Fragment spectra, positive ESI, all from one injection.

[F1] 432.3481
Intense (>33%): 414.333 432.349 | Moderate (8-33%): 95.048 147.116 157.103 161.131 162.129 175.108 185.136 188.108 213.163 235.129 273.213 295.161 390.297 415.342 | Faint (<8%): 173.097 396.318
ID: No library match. Ranked ion formulas (unconfirmed): C27H46NO3+, score 0.21. By mass alone: 161.131 C12H17+, 147.116 C11H15+. Eluted at 4.4 min.

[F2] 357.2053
Intense (>33%): 339.192 [C22H27O3+ loss of H2O] 340.199 | Moderate (8-33%): 121.064 [C8H9O+] 147.077 173.100 177.130 199.112 203.140 225.125 [C16H17O+ loss of C6H12O3] 265.153 293.189 [C21H25O+ loss of CH2O2 + H2O] 311.197 [C21H27O2+ loss of CH2O2] 355.168 355.205 357.210 | Faint (<8%): 241.118 253.158 [C18H21O+ loss of C4H8O3] 355.241
ID: Ion C22H29O4+, likely [M+H]+ of C22H28O4; structure open. Estimated probability 0.79. Eluted at 4.3 min.

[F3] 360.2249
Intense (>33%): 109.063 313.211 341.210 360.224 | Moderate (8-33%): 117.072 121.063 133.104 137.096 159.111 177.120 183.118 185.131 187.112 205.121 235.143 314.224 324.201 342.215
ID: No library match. No formula scored well. By mass alone: 137.096 C9H13O+. Eluted at 4.5 min.

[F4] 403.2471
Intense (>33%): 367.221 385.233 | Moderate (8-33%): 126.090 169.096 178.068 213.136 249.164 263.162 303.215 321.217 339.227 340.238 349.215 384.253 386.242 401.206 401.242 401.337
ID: Ion C24H35O5+, likely [M+H]+ of C24H34O5; structure open. Eluted at 4.4 min.

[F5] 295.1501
Intense (>33%): 235.128 [C12H20NaO3+ loss of C2H4O2] 295.151 [C14H24NaO5+ precursor] | Moderate (8-33%): 212.123 213.148 [C12H21O3+ loss of C2H3NaO2] | Faint (<8%): 81.068 [C6H9+] 97.062 [C4H10NaO+ loss of C10H14O4] 98.973 107.087 135.114 139.108 [C7H16NaO+ loss of C7H8O4] 141.850 217.134 235.069 235.234 236.096 237.109 [C11H18NaO4+ loss of C3H6O] 273.127 275.105
ID: Best ion formula, uncertain: C14H24NaO5+. This scan alone may not settle the call. Estimated probability 0.76. Eluted at 4.5 min.
Chance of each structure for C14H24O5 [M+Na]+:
  CC(=O)OC1CC(C(C)(C)O)C(OC(C)=O)CC1C (10%)
  none of these (90%)

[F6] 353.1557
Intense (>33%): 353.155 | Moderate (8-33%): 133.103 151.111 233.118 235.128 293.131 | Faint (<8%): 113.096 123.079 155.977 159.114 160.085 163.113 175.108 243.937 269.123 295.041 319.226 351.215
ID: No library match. No formula scored well. By mass alone: 151.111 C10H15O+, 113.096 C7H13O+. Eluted at 4.4 min.

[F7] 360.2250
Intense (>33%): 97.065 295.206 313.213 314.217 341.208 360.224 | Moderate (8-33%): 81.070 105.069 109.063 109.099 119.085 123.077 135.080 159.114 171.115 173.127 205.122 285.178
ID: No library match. No formula scored well. By mass alone: 171.115 C13H15+, 135.080 C9H11O+, 119.085 C9H11+, 105.069 C8H9+, 97.065 C6H9O+. Eluted at 4.5 min.

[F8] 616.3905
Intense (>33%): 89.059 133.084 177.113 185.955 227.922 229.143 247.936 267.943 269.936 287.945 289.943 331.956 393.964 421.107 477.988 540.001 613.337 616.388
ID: Best ion formula, uncertain: C28H58NO13+. This scan alone may not settle the call. Some main peaks are unassigned, so the spectrum may be mixed. Eluted at 4.3 min.

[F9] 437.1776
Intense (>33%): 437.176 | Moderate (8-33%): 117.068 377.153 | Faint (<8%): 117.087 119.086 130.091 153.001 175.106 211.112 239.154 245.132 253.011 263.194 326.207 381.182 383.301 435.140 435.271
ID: Ion formula C20H30NaO9+; adduct and structure open. This scan alone may not settle the call. Eluted at 4.4 min.

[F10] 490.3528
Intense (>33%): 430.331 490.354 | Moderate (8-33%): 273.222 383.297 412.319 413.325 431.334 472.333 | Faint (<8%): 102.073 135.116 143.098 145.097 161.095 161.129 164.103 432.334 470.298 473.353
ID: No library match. No formula scored well. Neutral losses: C2H4O2 to 430.331. By mass alone: 135.116 C10H15+. Eluted at 4.4 min.

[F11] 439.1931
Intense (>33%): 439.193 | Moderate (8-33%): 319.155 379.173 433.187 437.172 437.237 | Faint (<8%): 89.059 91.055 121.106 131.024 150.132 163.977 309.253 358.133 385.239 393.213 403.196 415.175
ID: Best ion formula, uncertain: C20H32NaO9+. This scan alone may not settle the call. Eluted at 4.5 min.

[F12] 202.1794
Intense (>33%): 174.184 [C10H24NO+ loss of CO] 202.179 [C11H24NO2+ precursor] | Moderate (8-33%): 184.172 | Faint (<8%): 77.006 109.099 156.081 156.174 [C10H22N+ loss of CH2O2] 185.178
ID: Ion C11H24NO2+, likely [M+H]+ of C11H23NO2; structure open. This scan alone may not settle the call. Estimated probability 0.82. Eluted at 4.5 min.

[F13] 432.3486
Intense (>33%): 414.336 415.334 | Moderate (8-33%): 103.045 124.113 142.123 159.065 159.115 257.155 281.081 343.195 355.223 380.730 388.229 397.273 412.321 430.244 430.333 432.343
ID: Ion formula C27H46NO3+; adduct and structure open. This scan alone may not settle the call. Eluted at 4.3 min.

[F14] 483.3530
Intense (>33%): 117.090 [C6H13O2+] 175.132 [C9H19O3+] | Moderate (8-33%): 173.112 177.130 233.169 309.220 317.179 327.211 381.105 409.307 423.191 437.221 465.272 481.275 483.353 [C24H51O9+ precursor] | Faint (<8%): 85.018 221.143 291.218
ID: [M+H]+ of C24H50O9, probably PPG (8), CC(O)COC(C)COC(C)COC(C)COC(C)COC(C)COC(C)COC(C)CO. Likely class: Organooxygen compounds. Estimated probability 0.82. Eluted at 4.6 min.
Chance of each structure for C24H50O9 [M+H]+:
  PPG (8), CC(O)COC(C)COC(C)COC(C)COC(C)COC(C)COC(C)COC(C)CO (82%)
  CC(O)COC(C)COC(C)COC(C)COCC(C)OCC(C)OCC(C)OCC(C)O (4%)
  none of these (14%)

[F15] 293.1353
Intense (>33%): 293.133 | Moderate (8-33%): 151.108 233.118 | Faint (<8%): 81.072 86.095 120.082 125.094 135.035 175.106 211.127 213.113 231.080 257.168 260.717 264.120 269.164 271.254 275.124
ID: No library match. No formula scored well. Neutral losses: H2O to 275.124. Eluted at 4.4 min.

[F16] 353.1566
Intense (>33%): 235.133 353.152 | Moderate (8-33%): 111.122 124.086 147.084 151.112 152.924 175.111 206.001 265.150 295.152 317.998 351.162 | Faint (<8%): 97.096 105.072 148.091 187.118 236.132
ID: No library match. No formula scored well. Eluted at 4.4 min.

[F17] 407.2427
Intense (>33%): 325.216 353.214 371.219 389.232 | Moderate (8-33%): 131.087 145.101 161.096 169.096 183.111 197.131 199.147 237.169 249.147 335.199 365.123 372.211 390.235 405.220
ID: Ion C23H35O6+, likely [M+H]+ of C23H34O6; structure open. Eluted at 4.4 min.

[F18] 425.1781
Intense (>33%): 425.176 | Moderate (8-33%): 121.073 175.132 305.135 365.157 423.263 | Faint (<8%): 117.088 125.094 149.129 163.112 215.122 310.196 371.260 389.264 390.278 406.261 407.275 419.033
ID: Best ion formula, uncertain: C19H30NaO9+. This ion alone may not settle the call. Eluted at 4.3 min.

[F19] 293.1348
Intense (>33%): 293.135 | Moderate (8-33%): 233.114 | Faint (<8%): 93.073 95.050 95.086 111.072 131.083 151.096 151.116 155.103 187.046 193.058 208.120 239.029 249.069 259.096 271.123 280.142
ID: Best ion formula, uncertain: C14H22NaO5+. Eluted at 4.4 min.

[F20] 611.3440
Intense (>33%): 150.090 [C9H12NO+] 168.101 [C9H14NO2+] 275.173 [C16H23N2O2+] 293.184 [C16H25N2O3+] 611.341 [C33H47N4O7+ precursor] | Moderate (8-33%): 126.090 [C7H12NO+] 169.106 233.162 [C14H21N2O+] 294.187 | Faint (<8%): 89.059 101.059 [C5H9O2+] 108.080 109.083 151.096 277.156 292.172 [C13H26NO6+] 408.203 609.363
ID: Ion C33H47N4O7+, likely [M+H]+ of C33H46N4O7; structure open. This scan alone may not settle the call. Estimated probability 0.78. Eluted at 4.4 min.

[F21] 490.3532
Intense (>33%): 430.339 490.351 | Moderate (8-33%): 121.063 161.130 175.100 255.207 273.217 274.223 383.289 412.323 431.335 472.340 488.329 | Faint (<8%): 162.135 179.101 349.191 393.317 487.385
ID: Ion formula C29H48NO5+; adduct and structure open. This scan alone may not settle the call. Eluted at 4.4 min.

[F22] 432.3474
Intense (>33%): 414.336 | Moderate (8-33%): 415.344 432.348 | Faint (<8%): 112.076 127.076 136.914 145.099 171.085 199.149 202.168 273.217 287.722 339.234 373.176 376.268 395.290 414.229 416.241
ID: Best ion formula, uncertain: C27H46NO3+. Eluted at 4.3 min.

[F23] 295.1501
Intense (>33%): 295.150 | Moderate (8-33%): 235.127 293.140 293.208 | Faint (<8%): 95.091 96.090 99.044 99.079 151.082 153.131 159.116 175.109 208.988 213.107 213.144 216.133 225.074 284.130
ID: Best ion formula, uncertain: C14H24NaO5+. This scan alone may not settle the call. Eluted at 4.5 min.

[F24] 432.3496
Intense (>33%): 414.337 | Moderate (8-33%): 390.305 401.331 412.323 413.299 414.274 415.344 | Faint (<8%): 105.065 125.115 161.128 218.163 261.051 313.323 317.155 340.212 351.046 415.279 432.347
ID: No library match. Ranked ion formulas (unconfirmed): C24H50NO3S+, score 0.46. Neutral losses: H2O to 414.337. Eluted at 4.3 min.

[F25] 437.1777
Intense (>33%): 437.177 [C20H30NaO9+ precursor] | Moderate (8-33%): 131.087 175.112 235.130 [C12H20NaO3+] 317.129 377.155 [C18H26NaO7+ loss of C2H4O2] | Faint (<8%): 133.098 142.074 187.145 227.200 [C14H27O2+] 236.138 243.158 [C13H23O4+ loss of C7H7NaO5] 295.146 318.142 [C16H23NaO5+•] 378.156 383.224 435.288 435.320
ID: Best ion formula, uncertain: C20H30NaO9+. Estimated probability 0.88. Eluted at 4.4 min.

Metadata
Sample origin: Homo sapiens
MS platform: maXis
Study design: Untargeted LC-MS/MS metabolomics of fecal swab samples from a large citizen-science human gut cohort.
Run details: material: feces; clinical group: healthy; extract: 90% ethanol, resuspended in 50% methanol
Project: AmericanGut3K dataset
Keywords: Fecal
